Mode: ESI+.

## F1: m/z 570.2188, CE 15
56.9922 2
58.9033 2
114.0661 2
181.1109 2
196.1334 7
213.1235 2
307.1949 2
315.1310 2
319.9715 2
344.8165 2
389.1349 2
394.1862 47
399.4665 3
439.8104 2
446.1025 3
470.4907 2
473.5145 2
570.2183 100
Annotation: Ion formula probably C26H36NO13+. A better scan would help confirm this.
Assigned peaks: m/z 196.1334 C11H18NO2+ | m/z 394.1862 C20H28NO7+ (loss of C6H8O6) | m/z 570.2183 C26H36NO13+ precursor

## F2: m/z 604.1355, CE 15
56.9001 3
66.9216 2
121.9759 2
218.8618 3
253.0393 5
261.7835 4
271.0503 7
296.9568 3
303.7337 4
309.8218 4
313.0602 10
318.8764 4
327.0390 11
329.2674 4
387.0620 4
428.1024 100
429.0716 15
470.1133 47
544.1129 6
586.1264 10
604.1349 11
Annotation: Mass differences fit H2O to 586.1264, C6H8O6 to 428.1024. Tentative formulas, best first: C24H32NO13P2+ (72% of fragment height); C29H28NNaO10P+ (72% of fragment height).

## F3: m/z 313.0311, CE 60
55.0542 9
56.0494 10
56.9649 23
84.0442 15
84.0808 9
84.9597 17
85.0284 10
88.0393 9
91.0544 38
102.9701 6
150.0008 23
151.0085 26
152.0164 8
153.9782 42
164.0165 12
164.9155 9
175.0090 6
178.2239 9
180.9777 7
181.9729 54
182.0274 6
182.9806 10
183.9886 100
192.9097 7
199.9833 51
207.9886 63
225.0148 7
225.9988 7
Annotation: C12H13N2O4S2+; most likely C12H12N2O4S2 as [M+H]+. No structure assigned.
Assigned peaks: m/z 55.0542 C4H7+ | m/z 56.0494 C3H6N+ | m/z 84.0442 C4H6NO+ | m/z 85.0284 C4H5O2+ | m/z 88.0393 C3H6NO2+ | m/z 91.0544 C7H7+ | m/z 150.0008 C7H4NOS+ (loss of C5H9NO3S) | m/z 151.0085 C7H5NOS+• | m/z 152.0164 C7H6NOS+ (loss of C5H7NO3S) | m/z 153.9782 C6H4NS2+ (loss of C6H9NO4) | m/z 164.0165 C8H6NOS+ (loss of C4H7NO3S) | m/z 180.9777 C8H5OS2+ (loss of C4H8N2O3) | m/z 181.9729 C7H4NOS2+ (loss of C5H9NO3) | m/z 182.0274 C8H8NO2S+ (loss of C4H5NO2S) | m/z 183.9886 C7H6NOS2+ (loss of C5H7NO3) | m/z 199.9833 C7H6NO2S2+ (loss of C5H7NO2) | m/z 207.9886 C9H6NOS2+ (loss of C3H7NO3) | m/z 225.0148 C9H9N2OS2+ (loss of C3H4O3) | m/z 225.9988 C9H8NO2S2+ (loss of C3H5NO2)

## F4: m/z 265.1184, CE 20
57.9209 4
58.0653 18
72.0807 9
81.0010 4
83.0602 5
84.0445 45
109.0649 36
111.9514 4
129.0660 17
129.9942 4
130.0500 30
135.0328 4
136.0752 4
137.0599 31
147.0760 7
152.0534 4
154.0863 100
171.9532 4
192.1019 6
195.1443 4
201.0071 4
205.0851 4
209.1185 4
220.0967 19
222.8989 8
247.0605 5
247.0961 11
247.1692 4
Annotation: C13H17N2O4+; most likely C13H16N2O4 as [M+H]+. No structure assigned. Class: Carboxylic acids and derivatives.
Assigned peaks: m/z 58.0653 C3H8N+ | m/z 72.0807 C4H10N+ (loss of C9H7NO4) | m/z 83.0602 C4H7N2+ (loss of C9H10O4) | m/z 84.0445 C4H6NO+ (loss of C9H11NO3) | m/z 109.0649 C7H9O+ (loss of C6H8N2O3) | m/z 129.0660 C5H9N2O2+ (loss of C8H8O2) | m/z 130.0500 C5H8NO3+ (loss of C8H9NO) | m/z 136.0752 C8H10NO+ (loss of C5H7NO3) | m/z 137.0599 C8H9O2+ (loss of C5H8N2O2) | m/z 147.0760 C5H11N2O3+ (loss of C8H6O) | m/z 154.0863 C8H12NO2+ (loss of C5H5NO2) | m/z 192.1019 C11H14NO2+ (loss of C2H3NO2) | m/z 220.0967 C12H14NO3+ (loss of CH3NO)

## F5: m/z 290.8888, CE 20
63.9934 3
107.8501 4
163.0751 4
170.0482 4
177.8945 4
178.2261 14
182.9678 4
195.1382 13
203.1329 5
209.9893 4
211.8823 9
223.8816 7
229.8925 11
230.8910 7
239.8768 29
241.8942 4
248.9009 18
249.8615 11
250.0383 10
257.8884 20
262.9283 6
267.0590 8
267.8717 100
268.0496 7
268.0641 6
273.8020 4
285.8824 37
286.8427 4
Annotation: Reads as inorganic or metal-containing ion.

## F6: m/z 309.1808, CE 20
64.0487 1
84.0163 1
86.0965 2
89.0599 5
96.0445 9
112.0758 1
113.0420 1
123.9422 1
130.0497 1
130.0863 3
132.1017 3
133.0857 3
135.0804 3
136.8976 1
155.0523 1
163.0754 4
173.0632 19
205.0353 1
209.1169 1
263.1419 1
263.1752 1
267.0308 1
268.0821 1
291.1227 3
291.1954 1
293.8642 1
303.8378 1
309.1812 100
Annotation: Small ions: 135.0804 C9H11O+, 133.0857 C6H13O3+, 132.1017 C6H14NO2+, 130.0863 C6H12NO2+, 130.0497 C5H8NO3+, 112.0758 C6H10NO+, 96.0445 C5H6NO+, 89.0599 C4H9O2+, 86.0965 C5H12N+.

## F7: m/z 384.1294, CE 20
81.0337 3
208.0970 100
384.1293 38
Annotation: Ion formula probably C17H22NO9+.
Assigned peaks: m/z 208.0970 C11H14NO3+ (loss of C6H8O6) | m/z 384.1293 C17H22NO9+ precursor

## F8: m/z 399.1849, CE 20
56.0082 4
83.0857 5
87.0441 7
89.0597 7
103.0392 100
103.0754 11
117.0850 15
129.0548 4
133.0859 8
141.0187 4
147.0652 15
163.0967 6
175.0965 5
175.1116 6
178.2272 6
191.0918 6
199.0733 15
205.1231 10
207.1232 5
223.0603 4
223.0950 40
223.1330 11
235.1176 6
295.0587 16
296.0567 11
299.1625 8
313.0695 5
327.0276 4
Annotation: Small ions: 163.0967 C7H15O4+, 147.0652 C6H11O4+, 133.0859 C6H13O3+, 103.0754 C5H11O2+, 103.0392 C4H7O3+, 89.0597 C4H9O2+, 87.0441 C4H7O2+, 83.0857 C6H11+.

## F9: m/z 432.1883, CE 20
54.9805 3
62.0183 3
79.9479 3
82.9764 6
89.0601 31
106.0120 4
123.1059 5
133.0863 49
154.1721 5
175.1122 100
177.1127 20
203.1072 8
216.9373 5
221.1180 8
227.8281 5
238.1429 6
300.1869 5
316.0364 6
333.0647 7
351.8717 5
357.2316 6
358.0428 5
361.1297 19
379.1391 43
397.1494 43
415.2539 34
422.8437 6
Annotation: C19H30NO10+; most likely C19H26O10 as [M+NH4]+. No structure assigned. A better scan would help confirm this.
Assigned peaks: m/z 89.0601 C4H9O2+ | m/z 133.0863 C6H13O3+ | m/z 175.1122 C12H15O+ | m/z 177.1127 C8H17O4+ | m/z 203.1072 C13H15O2+ | m/z 221.1180 C13H17O3+ | m/z 361.1297 C19H21O7+ (loss of H9NO3) | m/z 379.1391 C19H23O8+ (loss of 2 H2O + NH3) | m/z 397.1494 C19H25O9+ (loss of H2O + NH3)

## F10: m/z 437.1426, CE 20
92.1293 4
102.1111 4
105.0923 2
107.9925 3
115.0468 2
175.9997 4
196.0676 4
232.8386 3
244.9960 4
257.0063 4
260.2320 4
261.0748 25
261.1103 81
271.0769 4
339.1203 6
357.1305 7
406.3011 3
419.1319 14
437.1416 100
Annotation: C19H26NaO10+; most likely C19H26O10 as [M+Na]+. No structure assigned. A better scan would help confirm this.
Assigned peaks: m/z 261.1103 C13H18NaO4+ (loss of C6H8O6) | m/z 357.1305 C18H22NaO6+ (loss of CH4O4) | m/z 419.1319 C19H24NaO9+ (loss of H2O) | m/z 437.1416 C19H26NaO10+ precursor

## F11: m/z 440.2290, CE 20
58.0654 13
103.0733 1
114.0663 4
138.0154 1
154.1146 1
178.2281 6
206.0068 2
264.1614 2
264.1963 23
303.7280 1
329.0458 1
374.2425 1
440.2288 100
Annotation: Composition C22H34NO8+; not identified further. A better scan would help confirm this.
Candidates, with the chance of each: 24% CN(C)CC(c1ccc(OC2OC(C(=O)O)C(O)C(O)C2O)cc1)C1(O)CCCCC1 as [M+H]+ | 5% COc1cccc(C2(O)CCCCC2C[N+](C)(C)C2OC(C(=O)O)C(O)C(O)C2O)c1 as [M]+ | 5% COc1cccc(C2(OC3OC(C(=O)O)C(O)C(O)C3O)CCCCC2CN(C)C)c1 as [M+H]+ (in silico) | 66% not listed
Assigned peaks: m/z 58.0654 C3H8N+ | m/z 264.1963 C16H26NO2+ (loss of C6H8O6) | m/z 440.2288 C22H34NO8+ precursor

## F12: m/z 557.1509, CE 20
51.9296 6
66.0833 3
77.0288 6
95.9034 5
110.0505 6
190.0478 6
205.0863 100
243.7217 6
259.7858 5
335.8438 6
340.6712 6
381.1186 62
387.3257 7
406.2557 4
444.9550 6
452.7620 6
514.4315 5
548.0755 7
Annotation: Ion formula probably C24H29O15+.
Assigned peaks: m/z 205.0863 C12H13O3+ | m/z 381.1186 C18H21O9+ (loss of C6H8O6)

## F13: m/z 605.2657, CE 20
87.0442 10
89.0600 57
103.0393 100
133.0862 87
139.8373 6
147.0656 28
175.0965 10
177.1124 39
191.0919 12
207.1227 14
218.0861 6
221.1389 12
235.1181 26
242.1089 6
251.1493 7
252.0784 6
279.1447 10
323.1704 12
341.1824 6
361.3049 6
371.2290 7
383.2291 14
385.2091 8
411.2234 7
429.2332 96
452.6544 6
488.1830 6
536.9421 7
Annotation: Ion formula probably C24H45O17+. Another ion of the same compound would help confirm this.
Assigned peaks: m/z 87.0442 C4H7O2+ | m/z 89.0600 C4H9O2+ | m/z 103.0393 C4H7O3+ | m/z 133.0862 C6H13O3+ | m/z 147.0656 C6H11O4+ | m/z 175.0965 C8H15O4+ | m/z 177.1124 C8H17O4+ | m/z 191.0919 C8H15O5+ | m/z 207.1227 C9H19O5+ | m/z 221.1389 C10H21O5+ | m/z 235.1181 C10H19O6+ | m/z 251.1493 C11H23O6+ | m/z 279.1447 C12H23O7+ | m/z 323.1704 C14H27O8+ | m/z 371.2290 C16H35O9+ | m/z 383.2291 C17H35O9+ | m/z 411.2234 C18H35O10+ (loss of C6H10O7) | m/z 429.2332 C18H37O11+ (loss of C6H8O6)

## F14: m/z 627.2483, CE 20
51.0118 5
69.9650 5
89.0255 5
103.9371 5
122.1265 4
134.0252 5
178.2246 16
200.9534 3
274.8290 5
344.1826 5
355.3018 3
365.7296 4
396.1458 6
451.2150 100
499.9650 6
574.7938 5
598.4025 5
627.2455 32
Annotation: C24H44NaO17+; most likely C24H44O17 as [M+Na]+. No structure assigned. Another ion of the same compound would help confirm this.
Assigned peaks: m/z 451.2150 C18H36NaO11+ (loss of C6H8O6) | m/z 627.2455 C24H44NaO17+ precursor

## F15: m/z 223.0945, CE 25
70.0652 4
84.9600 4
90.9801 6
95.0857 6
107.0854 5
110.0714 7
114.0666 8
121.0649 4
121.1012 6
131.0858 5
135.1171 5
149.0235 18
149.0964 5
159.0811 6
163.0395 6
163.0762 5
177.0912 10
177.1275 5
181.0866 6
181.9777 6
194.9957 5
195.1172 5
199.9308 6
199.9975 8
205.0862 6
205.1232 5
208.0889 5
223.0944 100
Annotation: Small ions: 121.1012 C9H13+, 114.0666 C4H8N3O+, 110.0714 C5H8N3+, 107.0854 C8H11+, 95.0857 C7H11+, 70.0652 C4H8N+.

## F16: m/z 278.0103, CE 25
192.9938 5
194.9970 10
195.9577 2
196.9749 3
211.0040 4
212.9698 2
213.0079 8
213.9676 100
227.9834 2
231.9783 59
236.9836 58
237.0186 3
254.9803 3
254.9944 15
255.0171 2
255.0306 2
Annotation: Reads as inorganic or metal-containing ion.

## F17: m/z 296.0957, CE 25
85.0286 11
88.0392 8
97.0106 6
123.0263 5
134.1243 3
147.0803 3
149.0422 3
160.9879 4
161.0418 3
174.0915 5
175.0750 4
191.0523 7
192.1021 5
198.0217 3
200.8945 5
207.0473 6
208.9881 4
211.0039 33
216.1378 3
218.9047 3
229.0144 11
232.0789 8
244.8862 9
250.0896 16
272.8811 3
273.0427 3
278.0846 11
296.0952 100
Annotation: Mass differences fit H2O to 278.0846, CH2O2 to 250.0896, CH2O2 + H2O to 232.0789. Small ions: 147.0803 C10H11O+, 88.0392 C3H6NO2+, 85.0286 C4H5O2+.

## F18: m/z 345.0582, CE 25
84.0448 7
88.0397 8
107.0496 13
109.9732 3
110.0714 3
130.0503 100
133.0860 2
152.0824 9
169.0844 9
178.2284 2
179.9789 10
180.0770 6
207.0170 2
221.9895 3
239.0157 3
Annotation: Small ions: 152.0824 C7H10N3O+, 130.0503 C5H8NO3+, 107.0496 C7H7O+, 88.0397 C3H6NO2+, 84.0448 C4H6NO+.

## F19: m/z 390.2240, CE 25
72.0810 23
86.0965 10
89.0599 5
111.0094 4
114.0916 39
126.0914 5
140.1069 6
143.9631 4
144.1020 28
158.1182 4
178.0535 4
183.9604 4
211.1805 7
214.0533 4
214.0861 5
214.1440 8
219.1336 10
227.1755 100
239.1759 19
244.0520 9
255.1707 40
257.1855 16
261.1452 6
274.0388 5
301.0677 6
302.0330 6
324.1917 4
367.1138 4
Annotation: Ion formula probably C17H32N3O7+.
Assigned peaks: m/z 72.0810 C4H10N+ | m/z 86.0965 C5H12N+ | m/z 89.0599 C4H9O2+ | m/z 114.0916 C6H12NO+ | m/z 126.0914 C7H12NO+ | m/z 140.1069 C8H14NO+ | m/z 144.1020 C7H14NO2+ | m/z 211.1805 C12H23N2O+ (loss of C5H9NO6) | m/z 214.0861 C13H12NO2+ (loss of C4H20N2O5) | m/z 214.1440 C11H20NO3+ (loss of C6H12N2O4) | m/z 219.1336 C9H19N2O4+ (loss of C8H13NO3) | m/z 227.1755 C12H23N2O2+ (loss of C5H9NO5) | m/z 239.1759 C13H23N2O2+ (loss of C4H9NO5) | m/z 255.1707 C13H23N2O3+ (loss of C4H9NO4) | m/z 257.1855 C13H25N2O3+ (loss of C4H7NO4) | m/z 261.1452 C11H21N2O5+ (loss of C6H11NO2)

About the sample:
Source given for the study: Homo sapiens
Project: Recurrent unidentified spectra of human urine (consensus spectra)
